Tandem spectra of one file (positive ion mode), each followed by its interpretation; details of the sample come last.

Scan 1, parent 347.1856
DOMINANT (50-100%): m/z 347.1852 [C20H27O5+ precursor]
MINOR (5-20%): m/z 81.0702 [C6H9+] 93.0702 [C7H9+] 95.0857 [C7H11+] 107.0857 [C8H11+] 109.0645 [C7H9O+] 119.0856 [C9H11+] 121.1013 [C9H13+] 123.0806 [C8H11O+] 129.0184 [C5H5O4+] 135.0808 [C9H11O+] 145.1014 [C11H13+] 149.0966 [C10H13O+] 157.1010 [C12H13+] 171.1170 [C13H15+] 209.0478 249.0789 283.1682 287.1633 [C18H23O3+] 301.1789 [C19H25O3+] 311.1624 329.1729
Best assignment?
The ion is C20H27O5+. (p = 0.97). RT = 8.3 min

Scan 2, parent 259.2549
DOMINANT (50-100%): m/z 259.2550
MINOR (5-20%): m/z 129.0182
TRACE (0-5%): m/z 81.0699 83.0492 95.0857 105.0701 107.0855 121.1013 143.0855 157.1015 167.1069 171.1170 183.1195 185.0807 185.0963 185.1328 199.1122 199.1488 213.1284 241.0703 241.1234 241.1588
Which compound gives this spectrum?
Formula: undetermined. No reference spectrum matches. RT = 8.7 min

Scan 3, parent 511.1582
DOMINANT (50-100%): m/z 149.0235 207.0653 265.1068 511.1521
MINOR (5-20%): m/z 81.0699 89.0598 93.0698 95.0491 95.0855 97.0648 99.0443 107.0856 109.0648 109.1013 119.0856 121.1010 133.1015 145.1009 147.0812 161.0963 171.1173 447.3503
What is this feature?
Ranked ion formulas (unconfirmed): C20H32O13P+ (96% of fragment height); C25H28NaO10+ (96% of fragment height); C27H27O10+ (96% of fragment height). The first would be C20H31O13P as [M+H]+. If C20H32O13P+: fragments: 265.1068 C14H17O5+, 207.0653 C11H11O4+, 171.1173 C13H15+, 161.0963 C11H13O+, 149.0235 C8H5O3+, 147.0812 C10H11O+, 145.1009 C11H13+, 133.1015 C10H13+, 121.1010 C9H13+, 119.0856 C9H11+, 109.1013 C8H13+, 109.0648 C7H9O+, 107.0856 C8H11+, 99.0443 C5H7O2+, 97.0648 C6H9O+, 95.0855 C7H11+, 95.0491 C6H7O+, 93.0698 C7H9+, 89.0598 C4H9O2+, 81.0699 C6H9+. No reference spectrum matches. RT = 8.3 min

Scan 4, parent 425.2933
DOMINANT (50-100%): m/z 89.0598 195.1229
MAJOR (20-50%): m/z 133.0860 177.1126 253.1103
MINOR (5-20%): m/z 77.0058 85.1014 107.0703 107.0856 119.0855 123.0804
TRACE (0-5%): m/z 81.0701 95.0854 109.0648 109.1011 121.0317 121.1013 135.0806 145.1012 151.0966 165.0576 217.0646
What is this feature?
By mass alone: 133.0860 C6H13O3+, 123.0804 C8H11O+, 119.0855 C9H11+, 107.0856 C8H11+, 107.0703 C4H11O3+, 89.0598 C4H9O2+, 85.1014 C6H13+. Commonly read as 133.0860 (polyethylene glycol unit), 89.0598 (polyethylene glycol unit), though other structures fit. Ranked ion formulas (unconfirmed): C21H45O6S+ (100% of fragment height). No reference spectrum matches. RT = 8.9 min

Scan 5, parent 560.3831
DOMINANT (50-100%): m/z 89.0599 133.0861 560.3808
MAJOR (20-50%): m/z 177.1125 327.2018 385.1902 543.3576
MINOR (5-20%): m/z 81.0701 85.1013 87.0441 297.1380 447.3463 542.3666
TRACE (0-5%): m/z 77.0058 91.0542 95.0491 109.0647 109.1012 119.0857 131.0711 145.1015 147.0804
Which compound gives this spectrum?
Mass differences fit NH3 to 543.3576. By mass alone: 133.0861 C6H13O3+, 89.0599 C4H9O2+, 87.0441 C4H7O2+, 85.1013 C6H13+, 81.0701 C6H9+. Commonly read as 133.0861 (polyethylene glycol unit), 89.0599 (polyethylene glycol unit), though other structures fit. Formula: undetermined. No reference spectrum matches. RT = 8.3 min

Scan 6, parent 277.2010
DOMINANT (50-100%): m/z 171.1381 [C10H19O2+]
MAJOR (20-50%): m/z 105.0699 [C8H9+] 107.0856 [C8H11+] 121.1012 [C9H13+] 131.0857 [C10H11+] 149.0961 [C10H13O+] 157.1011 199.1113 217.1226 231.1383 259.1328 259.1697
MINOR (5-20%): m/z 93.0698 [C7H9+] 143.0854 [C11H11+] 145.1015 [C11H13+] 159.1170 [C12H15+] 163.0754 171.1171 175.1125 [C12H15O+] 189.0911 189.1274 [C13H17O+] 203.1068
Annotation?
Ion C14H29O5+, likely [M+H]+ of C14H28O5; structure open. This scan alone may not settle the call. (p = 0.90). RT = 8.7 min.
Ranked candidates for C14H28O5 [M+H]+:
2-[2-(2-hydroxyethoxy)ethoxy]ethyl octanoate, CCCCCCCC(=O)OCCOCCOCCO 0.14
other 0.86

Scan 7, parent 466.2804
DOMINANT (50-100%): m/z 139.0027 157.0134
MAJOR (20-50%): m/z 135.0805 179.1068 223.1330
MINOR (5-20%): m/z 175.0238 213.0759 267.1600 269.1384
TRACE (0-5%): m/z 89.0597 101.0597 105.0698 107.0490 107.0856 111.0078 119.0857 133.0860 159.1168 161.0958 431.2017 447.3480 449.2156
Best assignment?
Ranked ion formulas (unconfirmed): C25H40NO7+ (92% of fragment height). If C25H40NO7+: main product ions: 269.1384 C14H21O5+, 267.1600 C15H23O4+, 223.1330 C13H19O3+, 213.0759 C10H13O5+, 179.1068 C11H15O2+, 175.0238 C6H7O6+, 157.0134 C6H5O5+, 135.0805 C9H11O+. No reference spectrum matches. RT = 8.4 min

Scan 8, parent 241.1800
DOMINANT (50-100%): m/z 209.1538 [C13H21O2+]
MAJOR (20-50%): m/z 241.1803 [C14H25O3+ precursor]
MINOR (5-20%): m/z 129.0910 [C7H13O2+] 153.0911 [C9H13O2+] 209.0793
TRACE (0-5%): m/z 85.0650 [C5H9O+] 95.0856 [C7H11+] 109.1014 125.0962
What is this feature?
Ion C14H25O3+, likely [M+H]+ of C14H24O3; structure open. (p = 0.89). RT = 8.7 min

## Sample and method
Study organism: Coral reef
Preparation in this study: Solid-phase extraction of dissolved organic matter from seawater incubations; LC-MS/MS on Q Exactive; feature-based molecular networking with MZmine2.
Setting: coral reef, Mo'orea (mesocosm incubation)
Material: seawater exudate (dissolved organic matter)
Study: IIN - Coral Reef Metabolites Moorea
